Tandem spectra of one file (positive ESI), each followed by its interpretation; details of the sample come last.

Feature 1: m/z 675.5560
above 20% of base peak: 283.262 [C18H35O2+]. 5-20%: 247.242 265.250 [C18H33O+] 284.266. below 5%: 133.085 149.131 167.142 195.172 266.257 375.288 [C24H39O3+].
Call: Tentative composition C42H75O6+. The call may need more than this one scan. tR 6.4 min.

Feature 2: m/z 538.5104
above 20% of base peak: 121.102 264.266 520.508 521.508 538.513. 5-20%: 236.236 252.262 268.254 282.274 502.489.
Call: Unassigned. tR 9.9 min.

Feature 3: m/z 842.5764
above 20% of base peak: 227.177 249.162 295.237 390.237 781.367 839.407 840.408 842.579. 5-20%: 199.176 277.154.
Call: No confident match or formula. tR 5.9 min.

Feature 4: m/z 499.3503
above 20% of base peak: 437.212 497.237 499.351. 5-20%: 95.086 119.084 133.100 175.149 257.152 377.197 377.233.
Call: Fragments with one fitting formula: 133.100 C10H13+, 119.084 C9H11+. tR 5.5 min.

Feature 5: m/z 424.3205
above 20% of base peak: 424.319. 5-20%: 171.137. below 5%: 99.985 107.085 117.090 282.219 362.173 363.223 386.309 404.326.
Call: Tentative composition C28H42NO2+. tR 4.9 min.

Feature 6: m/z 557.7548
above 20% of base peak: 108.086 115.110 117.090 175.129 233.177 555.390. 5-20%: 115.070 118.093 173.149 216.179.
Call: Fragments with one fitting formula: 117.090 C6H13O2+. tR 8.5 min.

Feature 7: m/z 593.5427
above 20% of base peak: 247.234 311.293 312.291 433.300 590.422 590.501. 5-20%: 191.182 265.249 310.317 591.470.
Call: Not annotated. tR 9.7 min.

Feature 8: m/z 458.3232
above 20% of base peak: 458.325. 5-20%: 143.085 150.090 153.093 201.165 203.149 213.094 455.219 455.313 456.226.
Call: Fragments with one fitting formula: 150.090 C9H12NO+, 143.085 C11H11+. tR 4.5 min.

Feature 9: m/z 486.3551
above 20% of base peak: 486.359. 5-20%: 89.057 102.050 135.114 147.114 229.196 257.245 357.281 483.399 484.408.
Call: No annotation. tR 7.6 min.

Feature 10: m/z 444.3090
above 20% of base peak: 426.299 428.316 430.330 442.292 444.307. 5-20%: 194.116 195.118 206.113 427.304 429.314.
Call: The ion is C27H42NO4+. This scan alone may not settle the call. tR 3.7 min.

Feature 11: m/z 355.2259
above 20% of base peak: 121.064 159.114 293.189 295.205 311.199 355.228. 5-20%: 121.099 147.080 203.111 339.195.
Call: Fragments with one fitting formula: 121.099 C9H13+. tR 4.3 min.

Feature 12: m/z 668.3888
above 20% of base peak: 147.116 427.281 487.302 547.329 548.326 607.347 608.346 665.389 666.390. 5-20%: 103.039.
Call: Fragments with one fitting formula: 147.116 C11H15+. tR 6.7 min.

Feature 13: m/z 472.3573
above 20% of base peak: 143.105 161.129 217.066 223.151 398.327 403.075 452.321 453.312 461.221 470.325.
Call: Unknown. tR 4.7 min.

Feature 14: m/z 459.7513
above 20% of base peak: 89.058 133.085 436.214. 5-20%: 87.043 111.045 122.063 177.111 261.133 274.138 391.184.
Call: Fragments with one fitting formula: 133.085 C6H13O3+, 89.058 C4H9O2+, 87.043 C4H7O2+. Commonly read as 133.085 (polyethylene glycol unit), 89.058 (polyethylene glycol unit), though other structures fit. tR 3.3 min.

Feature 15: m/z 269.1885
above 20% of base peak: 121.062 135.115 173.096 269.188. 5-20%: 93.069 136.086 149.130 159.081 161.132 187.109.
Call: The ion is C19H25O+. This scan alone may not settle the call. tR 5.0 min.

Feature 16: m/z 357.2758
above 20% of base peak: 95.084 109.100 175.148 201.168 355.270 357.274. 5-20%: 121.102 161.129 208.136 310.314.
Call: Fragments with one fitting formula: 109.100 C8H13+, 95.084 C7H11+. tR 8.9 min.

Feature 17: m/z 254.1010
above 20% of base peak: 89.059 [C4H9O2+] 103.037 [C4H7O3+] 121.085 133.084 [C6H13O3+] 207.120 239.147. 5-20%: 131.069 [C6H11O3+] 147.064 [C6H11O4+] 154.053 191.090.
Call: Tentative composition C12H16NO5+. This scan alone may not settle the call. tR 1.9 min.

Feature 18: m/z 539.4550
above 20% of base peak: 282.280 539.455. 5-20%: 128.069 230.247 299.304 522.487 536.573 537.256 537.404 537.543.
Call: Unassigned. tR 9.2 min.

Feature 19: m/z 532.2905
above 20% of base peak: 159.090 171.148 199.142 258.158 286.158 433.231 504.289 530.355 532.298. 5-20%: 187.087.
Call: Losses from the precursor: CO to 504.289. Fragments with one fitting formula: 171.148 C9H19N2O+, 159.090 C10H11N2+. Commonly read as 159.090 (tryptophan immonium), though other structures fit. tR 5.3 min.

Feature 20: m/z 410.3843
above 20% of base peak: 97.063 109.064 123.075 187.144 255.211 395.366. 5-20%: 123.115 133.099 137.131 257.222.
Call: Fragments with one fitting formula: 137.131 C10H17+, 133.099 C10H13+, 109.064 C7H9O+. tR 9.9 min.

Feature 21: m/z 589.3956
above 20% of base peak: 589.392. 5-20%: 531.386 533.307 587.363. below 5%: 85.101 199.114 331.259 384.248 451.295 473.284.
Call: Fragments with one fitting formula: 85.101 C6H13+. tR 6.7 min.

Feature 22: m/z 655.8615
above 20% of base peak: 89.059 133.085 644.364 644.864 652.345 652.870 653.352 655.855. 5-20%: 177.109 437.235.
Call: Fragments with one fitting formula: 133.085 C6H13O3+, 89.059 C4H9O2+. Commonly read as 133.085 (polyethylene glycol unit), 89.059 (polyethylene glycol unit), though other structures fit. tR 3.4 min.

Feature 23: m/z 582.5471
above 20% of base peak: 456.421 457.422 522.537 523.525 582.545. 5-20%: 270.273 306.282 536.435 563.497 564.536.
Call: Tentative composition C36H72NO4+. tR 10.5 min.

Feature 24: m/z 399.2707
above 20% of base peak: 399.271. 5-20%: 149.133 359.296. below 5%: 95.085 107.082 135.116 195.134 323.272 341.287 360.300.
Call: Tentative composition C20H40NaO6+. This ion alone may not settle the call. tR 6.3 min.

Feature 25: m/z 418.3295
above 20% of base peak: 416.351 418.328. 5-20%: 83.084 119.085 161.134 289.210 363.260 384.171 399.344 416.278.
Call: Fragments with one fitting formula: 119.085 C9H11+, 83.084 C6H11+. tR 4.6 min.

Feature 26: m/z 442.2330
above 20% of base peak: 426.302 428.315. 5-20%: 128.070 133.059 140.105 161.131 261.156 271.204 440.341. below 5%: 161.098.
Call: Tentative composition C24H32N3O5+. Much of the strong signal is not assigned to this ion. tR 4.0 min.

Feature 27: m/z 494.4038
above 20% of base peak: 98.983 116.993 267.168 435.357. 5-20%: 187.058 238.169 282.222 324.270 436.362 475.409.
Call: Unknown. tR 9.6 min.

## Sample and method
Source: Homo sapiens
Instrument: maXis
Preparation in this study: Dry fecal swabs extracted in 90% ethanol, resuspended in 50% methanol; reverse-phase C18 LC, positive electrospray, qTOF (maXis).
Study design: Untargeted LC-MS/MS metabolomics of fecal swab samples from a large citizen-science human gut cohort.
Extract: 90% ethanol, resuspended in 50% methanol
Material: feces
Clinical group: healthy
Data set: AmericanGut3K dataset
Accession: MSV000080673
